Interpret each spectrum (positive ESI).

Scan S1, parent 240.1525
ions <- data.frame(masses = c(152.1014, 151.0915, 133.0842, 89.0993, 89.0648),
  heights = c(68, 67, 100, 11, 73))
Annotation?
Ion formula C10H23O6+; adduct and structure open. The selected precursor is its M+1 isotope peak. Elutes at 112 s.

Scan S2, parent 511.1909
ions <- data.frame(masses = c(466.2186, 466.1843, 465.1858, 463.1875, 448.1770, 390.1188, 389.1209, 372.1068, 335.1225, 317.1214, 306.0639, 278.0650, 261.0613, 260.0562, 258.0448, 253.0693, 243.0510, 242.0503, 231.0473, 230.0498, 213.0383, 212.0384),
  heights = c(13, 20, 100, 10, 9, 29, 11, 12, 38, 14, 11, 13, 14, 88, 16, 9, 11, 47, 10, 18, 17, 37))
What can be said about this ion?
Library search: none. Formula candidates: C23H31N2O11+ 0.40. Losses from the precursor: CH2O2 to 465.1858. Elutes at 60 s.

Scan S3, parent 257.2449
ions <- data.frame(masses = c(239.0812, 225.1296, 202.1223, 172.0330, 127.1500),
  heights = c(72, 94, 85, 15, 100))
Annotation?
Tentative composition C16H33O2+. This scan alone may not settle the call. Elutes at 118 s.

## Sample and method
Mass spectrometer: maXis
Preparation in this study: Skin swab extracts analysed by LC-MS/MS on a maXis qTOF instrument.
Run type: pooled QC
Data set: skin swabs
Accession: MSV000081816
